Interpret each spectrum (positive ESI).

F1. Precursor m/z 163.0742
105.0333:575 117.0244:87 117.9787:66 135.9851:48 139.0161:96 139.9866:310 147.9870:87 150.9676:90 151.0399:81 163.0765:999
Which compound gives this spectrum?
The ion is C10H11O2+. This scan alone may not settle the call. Retention time: 2.1 min.

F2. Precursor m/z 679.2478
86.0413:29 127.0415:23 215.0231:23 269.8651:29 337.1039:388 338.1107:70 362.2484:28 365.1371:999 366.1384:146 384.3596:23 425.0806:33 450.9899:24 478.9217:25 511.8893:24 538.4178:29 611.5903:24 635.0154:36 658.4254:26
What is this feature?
Ion formula probably C35H35N8O5S+. This scan alone may not settle the call. Retention time: 0.7 min.
Possible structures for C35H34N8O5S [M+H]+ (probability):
[C-]#[N+]C(=Cc1cc2c(s1)-c1ccc(N(C)CCOC(=O)NCc3ccc(COc4nc(N)nc5nc[nH]c45)cc3)cc1C2(C)C)C(=O)OC: 0.14
COC(=O)C(C#N)=Cc1cc2c(s1)-c1ccc(N(C)CCOC(=O)NCc3ccc(COc4nc(N)nc5nc[nH]c45)cc3)cc1C2(C)C: 0.06
other: 0.80

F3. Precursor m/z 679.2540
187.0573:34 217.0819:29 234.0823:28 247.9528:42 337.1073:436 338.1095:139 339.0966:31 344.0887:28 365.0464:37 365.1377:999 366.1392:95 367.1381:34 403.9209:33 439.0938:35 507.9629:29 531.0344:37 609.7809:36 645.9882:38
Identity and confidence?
No formula scored well. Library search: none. Retention time: 2.4 min.

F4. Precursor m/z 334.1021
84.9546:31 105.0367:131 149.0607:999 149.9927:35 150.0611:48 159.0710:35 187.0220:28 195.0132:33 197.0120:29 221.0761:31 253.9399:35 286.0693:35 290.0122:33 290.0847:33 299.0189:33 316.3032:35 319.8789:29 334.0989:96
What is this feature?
Formula candidates: C16H17FN3O2S+ 0.40. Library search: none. Retention time: 2.2 min.

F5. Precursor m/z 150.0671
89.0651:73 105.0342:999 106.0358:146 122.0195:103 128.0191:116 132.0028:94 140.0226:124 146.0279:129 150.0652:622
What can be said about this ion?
Ion formula probably C7H8N3O+. This scan alone may not settle the call. Retention time: 0.9 min.

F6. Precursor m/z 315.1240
78.0396:11 95.0529:11 105.0341:142[C7H5O+] 149.0594:999[C9H9O2+ (loss of C9H10O3)] 150.0635:111 151.0659:11 268.8958:10 293.0319:11 293.9017:11
Annotation?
Tentatively Diethylene glycol dibenzoate, O=C(OCCOCCOC(=O)c1ccccc1)c1ccccc1 (C18H18O5, [M+H]+). Retention time: 2.0 min.
Possible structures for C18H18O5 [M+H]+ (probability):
Diethylene glycol dibenzoate, O=C(OCCOCCOC(=O)c1ccccc1)c1ccccc1: 0.62
other: 0.38

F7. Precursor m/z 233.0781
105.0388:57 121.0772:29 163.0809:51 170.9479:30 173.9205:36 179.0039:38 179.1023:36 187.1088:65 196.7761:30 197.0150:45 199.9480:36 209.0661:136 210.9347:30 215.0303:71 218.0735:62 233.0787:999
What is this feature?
The ion is C11H14NaO4+. Another ion of the same compound would help confirm this. Retention time: 1.7 min.

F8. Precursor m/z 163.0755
105.0017:50 105.0341:428[C7H5O+ (loss of C3H6O)] 108.9334:35 118.9965:58 129.0281:41 131.9747:35 139.9868:30 145.0386:56 151.0477:58 153.9843:66 163.0755:999[precursor]
Identity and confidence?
Ion C10H11O2+, likely [M+H]+ of C10H10O2; structure open. Retention time: 0.6 min.
Possible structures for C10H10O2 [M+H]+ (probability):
[6-(2-methoxyethenyl)cyclohexa-2,4-dien-1-ylidene]methanone, COC=CC1C=CC=CC1=C=O: 0.27
Benzoylacetone, CC(=O)CC(=O)c1ccccc1: 0.13
Allyl benzoate, C=CCOC(=O)c1ccccc1: 0.11
other: 0.49

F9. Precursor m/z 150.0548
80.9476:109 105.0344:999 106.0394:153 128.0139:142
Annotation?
Ion formula probably C8H8NO2+. This scan alone may not settle the call. Retention time: 1.0 min.

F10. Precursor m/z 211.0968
84.9572:53 105.0323:462 106.0398:226 120.9497:63 124.1253:99 136.9276:89 136.9937:77 147.0762:46 149.0596:999[C9H9O2+ (*CCOC(=O)c1ccccc1)] 150.0614:55 153.0919:41 154.0286:77 168.9456:58 173.0226:72 182.9730:41 197.0857:48
Annotation?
[M+H]+ of C11H14O4, probably 2-(2-Hydroxyethoxy)ethyl benzoate, O=C(OCCOCCO)c1ccccc1. Likely class: Benzene and substituted derivatives. This scan alone may not settle the call. Retention time: 1.6 min.
Possible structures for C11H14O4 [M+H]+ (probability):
2-(2-Hydroxyethoxy)ethyl benzoate, O=C(OCCOCCO)c1ccccc1: 0.76
other: 0.24

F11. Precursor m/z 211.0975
105.0329:371[C7H5O+ benzoyl] 106.0369:101 124.0392:91 125.9880:104 147.1191:68 148.0457:52 149.0601:999[C9H9O2+ (*CCOC(=O)c1ccccc1)] 150.0654:332 155.0696:98[C8H11O3+ (loss of C3H4O)] 179.9839:195 196.1295:68 199.0431:78 204.9793:140 204.9999:120
Which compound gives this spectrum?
[M+H]+ of C11H14O4, probably 2-(2-Hydroxyethoxy)ethyl benzoate, O=C(OCCOCCO)c1ccccc1. Likely class: Benzene and substituted derivatives. This scan alone may not settle the call. Retention time: 2.1 min.
Possible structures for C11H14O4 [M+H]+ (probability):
2-(2-Hydroxyethoxy)ethyl benzoate, O=C(OCCOCCO)c1ccccc1: 0.72
other: 0.28

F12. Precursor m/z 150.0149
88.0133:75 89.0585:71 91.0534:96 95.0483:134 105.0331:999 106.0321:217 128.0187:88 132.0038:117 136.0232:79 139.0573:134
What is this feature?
Precursor loses H2O to 132.0038. No formula scored well. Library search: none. Retention time: 0.9 min.

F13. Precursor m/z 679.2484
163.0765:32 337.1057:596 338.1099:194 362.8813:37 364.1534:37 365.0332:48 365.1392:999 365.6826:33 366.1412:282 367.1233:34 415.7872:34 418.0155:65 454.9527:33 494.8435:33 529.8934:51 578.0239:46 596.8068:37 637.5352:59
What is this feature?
Ion formula probably C35H35N8O5S+. This scan alone may not settle the call. Retention time: 2.0 min.
Possible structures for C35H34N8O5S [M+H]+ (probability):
[C-]#[N+]C(=Cc1cc2c(s1)-c1ccc(N(C)CCOC(=O)NCc3ccc(COc4nc(N)nc5nc[nH]c45)cc3)cc1C2(C)C)C(=O)OC: 0.17
COC(=O)C(C#N)=Cc1cc2c(s1)-c1ccc(N(C)CCOC(=O)NCc3ccc(COc4nc(N)nc5nc[nH]c45)cc3)cc1C2(C)C: 0.08
other: 0.75

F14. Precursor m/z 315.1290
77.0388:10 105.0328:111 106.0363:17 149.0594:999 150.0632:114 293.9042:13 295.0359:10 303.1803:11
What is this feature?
Formula candidates: C11H23O10+ 0.53. Top candidate: [M+H]+ of C11H22O10. If C11H23O10+: main product ions: 149.0594 C9H9O2+, 105.0328 C7H5O+. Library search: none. Retention time: 1.8 min.

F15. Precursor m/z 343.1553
91.0571:51 95.0482:42[C6H7O+] 105.0325:289[C7H5O+] 132.9913:33 136.1222:50 163.0311:39 163.0761:999[C10H11O2+ (loss of C10H12O3)] 164.0827:149[C10H12O2+•] 167.0878:49 198.0183:29 237.0230:35 249.9217:39 285.0627:33 295.1896:32 309.2127:30 327.0710:39 327.2266:29 341.2731:30
Identity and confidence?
[M+H]+ of C20H22O5; a weak lead is Di(propylene glycol) dibenzoate, CC(COCC(C)OC(=O)c1ccccc1)OC(=O)c1ccccc1 or something close to it. This scan alone may not settle the call. Retention time: 0.9 min.
Possible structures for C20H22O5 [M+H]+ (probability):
Di(propylene glycol) dibenzoate, CC(COCC(C)OC(=O)c1ccccc1)OC(=O)c1ccccc1: 0.23
2-(2-benzoyloxypropoxy)propyl benzoate, CC(COC(=O)c1ccccc1)OCC(C)OC(=O)c1ccccc1: 0.14
3-(3-benzoyloxypropoxy)propyl benzoate, O=C(OCCCOCCCOC(=O)c1ccccc1)c1ccccc1: 0.07
3-(2-benzoyloxypropoxy)propyl benzoate, CC(COCCCOC(=O)c1ccccc1)OC(=O)c1ccccc1: 0.03
other: 0.53

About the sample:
Acquired on: maXis
Study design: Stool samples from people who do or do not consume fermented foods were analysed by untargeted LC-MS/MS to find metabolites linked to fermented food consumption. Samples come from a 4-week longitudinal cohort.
Run type: blank
Project: Danone fermentation study
Accession: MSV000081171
